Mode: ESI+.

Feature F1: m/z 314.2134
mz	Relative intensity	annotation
120.043	0.07	C7H6NO+
133.059	0.05
134.061	0.05	C8H8NO+
135.111	0.06
146.060	0.32	C9H8NO+
147.060	0.07
153.019	0.06
159.069	0.86
162.056	0.22	C9H8NO2+
163.058	0.11
172.074	0.22	C11H10NO+
174.058	0.07
175.062	0.85
176.066	0.12
184.082	0.07
185.086	0.05
186.082	0.23
187.061	0.07
188.068	0.18	C11H10NO2+
199.069	0.09
200.074	0.05
227.101	0.07
268.202	0.05
272.199	0.10	C18H26NO+
296.203	0.06	C20H26NO+
296.324	0.06
312.218	0.07
314.210	1.00	C20H28NO2+ precursor
Best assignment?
Likely formula C20H27NO2 ([M+H]+, ion C20H28NO2+). Likely class: Quinolines and derivatives. tR 308 s.
Ranked candidates for C20H27NO2 [M+H]+: 1-hydroxy-2-[(Z)-undec-4-enyl]quinolin-4-one, CCCCCCC=CCCCc1cc(=O)c2ccccc2n1O: 38% | 1-methoxy-3-methyl-2-[(E)-non-2-enyl]quinolin-4-one, CCCCCCC=CCc1c(C)c(=O)c2ccccc2n1OC: 8% | 2-((Z)-undec-4'-enyl)-4-hydroxyquinoline N-oxide, CCCCCCC=CCCCc1cc(O)c2ccccc2[n+]1[O-]: 5% | other: 49%

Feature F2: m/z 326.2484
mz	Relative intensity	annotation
144.048	0.02
151.109	0.02
156.085	0.02
159.068	0.18
160.073	0.06
161.074	0.02
172.075	0.45	C11H10NO+
173.083	0.08
176.068	0.02
182.098	0.02	C13H12N+
183.071	0.07
184.077	0.14	C12H10NO+
185.084	0.09
186.086	0.08
188.073	0.03
190.027	0.02
198.091	0.22	C13H12NO+
199.094	0.04
200.107	0.03	C13H14NO+
212.110	0.02
214.119	0.02
226.125	0.02	C15H16NO+
230.836	0.02
242.156	0.02	C16H20NO+
242.970	0.02
256.159	0.02
324.231	0.47
326.248	1.00	C22H32NO+ precursor
Annotation?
Likely formula C22H31NO ([M+H]+, ion C22H32NO+). Likely class: Quinolines and derivatives. tR 311 s.
Ranked candidates for C22H31NO [M+H]+: 2-[(E)-tridec-4-enyl]-1H-quinolin-4-one, CCCCCCCCC=CCCCc1cc(=O)c2ccccc2[nH]1: 30% | 3-[(E)-dodec-1-enyl]-2-methyl-1H-quinolin-4-one, CCCCCCCCCCC=Cc1c(C)[nH]c2ccccc2c1=O: 5% | other: 65%

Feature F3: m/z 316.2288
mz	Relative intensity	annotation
132.047	0.02
144.043	0.03	C9H6NO+
146.059	0.08	C9H8NO+
147.069	0.06
159.069	0.43
160.069	0.05
161.053	0.02
162.054	0.11	C9H8NO2+
167.045	0.02
172.076	0.11	C11H10NO+
174.061	0.05
175.061	0.26
176.068	0.07
186.081	0.05
187.060	0.03
188.069	0.12	C11H10NO2+
189.074	0.06
190.092	0.02
193.044	0.02
202.092	0.02
203.098	0.02
213.101	0.02
240.265	0.02
242.156	0.02	C16H20NO+
270.179	0.02
298.215	0.02	C20H28NO+
314.211	0.45
316.228	1.00	C20H30NO2+ precursor
Best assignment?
Likely formula C20H29NO2 ([M+H]+, ion C20H30NO2+). Likely class: Quinolines and derivatives. tR 312 s.
Ranked candidates for C20H29NO2 [M+H]+: 1-hydroxy-2-undecylquinolin-4-one, CCCCCCCCCCCc1cc(=O)c2ccccc2n1O: 46% | 3-hydroxy-2-undecyl-1H-quinolin-4-one, CCCCCCCCCCCc1[nH]c2ccccc2c(=O)c1O: 6% | 2-decyl-1-hydroxy-3-methylquinolin-4-one, CCCCCCCCCCc1c(C)c(=O)c2ccccc2n1O: 4% | other: 44%

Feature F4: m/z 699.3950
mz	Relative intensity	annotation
85.032	0.07
125.059	0.07	C7H9O2+
185.095	0.05
197.112	0.05
209.018	0.06
211.137	0.19
219.135	0.05	C12H20NaO2+
227.017	0.06
238.156	0.06
245.031	0.05	C9H9O8+
253.189	0.05
315.105	0.48
316.120	0.14
333.109	0.09
365.933	0.08
407.276	0.74
408.275	0.34
409.181	0.05	C19H30NaO8+
409.294	0.06
435.213	0.05
503.250	0.19
504.242	0.05
505.246	0.05
527.329	0.05
553.336	0.14
554.337	0.13
658.120	0.07
699.392	1.00	C34H60NaO13+ precursor
Which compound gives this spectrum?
Likely formula C34H60O13 ([M+Na]+, ion C34H60NaO13+). Likely class: Fatty Acyls. This scan alone may not settle the call. tR 313 s.
Ranked candidates for C34H60O13 [M+Na]+: CCCCCCCC=CC(CC(=O)O)OC(=O)CC(CCCCCCC)OC1OC(C)C(O)C(O)C1OC1OC(C)C(O)C(O)C1O (in silico): 11% | other: 89%

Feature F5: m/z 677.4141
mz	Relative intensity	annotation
83.086	0.12	C6H11+
99.048	0.06
119.088	0.10
129.057	0.10	C6H9O3+
130.062	0.08
135.117	0.22	C10H15+
137.134	0.26	C10H17+
138.136	0.10
153.055	0.16	C8H9O3+
153.128	1.00	C10H17O+
154.129	0.11
161.130	0.32
163.146	0.10
171.064	0.13	C8H11O4+
171.138	0.87	C10H19O2+
172.141	0.08
179.144	0.68	C12H19O+
181.156	0.22
183.063	0.06
189.147	0.09	C10H21O3+
197.151	0.17
199.168	0.14	C12H23O2+
201.074	0.09	C9H13O5+
213.073	0.06	C10H13O5+
239.089	0.28	C12H15O5+
257.095	0.07	C19H13O+
275.108	0.20	C19H15O2+
293.124	0.14	C12H21O8+
Identity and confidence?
Likely formula C34H60O13 ([M+H]+, ion C34H61O13+). Likely class: Fatty Acyls. tR 313 s.
Ranked candidates for C34H60O13 [M+H]+: CCCCCC=CCCC(CC(=O)OC(CCCCCCC)CC(=O)O)OC1OC(C)C(O)C(O)C1OC1OC(C)C(O)C(O)C1O: 7% | CCCCCCCC=CC(CC(=O)O)OC(=O)CC(CCCCCCC)OC1OC(C)C(O)C(O)C1OC1OC(C)C(O)C(O)C1O (in silico): 5% | other: 88%

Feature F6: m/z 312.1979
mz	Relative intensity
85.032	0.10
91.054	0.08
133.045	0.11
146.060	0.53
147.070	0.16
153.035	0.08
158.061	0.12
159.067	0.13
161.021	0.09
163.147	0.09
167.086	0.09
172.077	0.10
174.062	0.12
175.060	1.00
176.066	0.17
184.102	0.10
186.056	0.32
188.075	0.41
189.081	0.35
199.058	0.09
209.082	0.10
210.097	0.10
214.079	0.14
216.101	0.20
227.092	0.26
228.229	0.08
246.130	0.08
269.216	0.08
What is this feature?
Best ion formula, uncertain: C20H26NO2+. This scan alone may not settle the call. Much of the strong signal is not assigned to this ion. tR 313 s.

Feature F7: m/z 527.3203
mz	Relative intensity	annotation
85.032	0.03
95.086	0.03	C7H11+
127.020	0.03
153.121	0.05
163.114	0.03
169.044	0.06
180.100	0.03
187.059	0.04
188.060	0.05
189.070	0.05	C15H9+
194.125	0.04
210.088	0.04
211.130	0.37	C10H20NaO3+
212.131	0.06
243.159	0.05
245.021	0.04
257.139	0.04	C13H21O5+
301.138	0.04
301.249	0.05	C19H34NaO+
314.083	0.04
357.192	0.68
358.187	0.10
381.264	0.58
382.267	0.15
383.264	0.03	C18H39O8+
509.301	0.03
522.489	0.05
527.318	1.00	C26H48NaO9+ precursor
Annotation?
Likely Rha-C10-C10, CCCCCCCC(CC(=O)O)OC(=O)CC(CCCCCCC)OC1OC(C)C(O)C(O)C1O or a close isomer (C26H48O9, [M+Na]+). Likely class: Fatty Acyls. tR 315 s.
Ranked candidates for C26H48O9 [M+Na]+: Rha-C10-C10, CCCCCCCC(CC(=O)O)OC(=O)CC(CCCCCCC)OC1OC(C)C(O)C(O)C1O: 78% | other: 22%

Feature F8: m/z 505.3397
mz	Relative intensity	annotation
93.071	0.04
95.086	0.03
97.064	0.07	C6H9O+
111.115	0.04
135.119	0.31
136.123	0.05
153.127	1.00	C10H17O+
154.131	0.14
171.138	0.52	C10H19O2+
What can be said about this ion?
Likely Rha-C10-C10, CCCCCCCC(CC(=O)O)OC(=O)CC(CCCCCCC)OC1OC(C)C(O)C(O)C1O or a close isomer (C26H48O9, [M+H]+). Likely class: Fatty Acyls. tR 319 s.
Ranked candidates for C26H48O9 [M+H]+: Rha-C10-C10, CCCCCCCC(CC(=O)O)OC(=O)CC(CCCCCCC)OC1OC(C)C(O)C(O)C1O: 80% | other: 20%

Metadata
Organism or sample type: Pseudomonas aeruginosa
MS platform: microTOF LC
Strain: PA14
Extract: ethyl acetate/methanol
Genotype: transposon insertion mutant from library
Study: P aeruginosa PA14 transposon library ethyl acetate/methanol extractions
Keywords: proteomics
Repository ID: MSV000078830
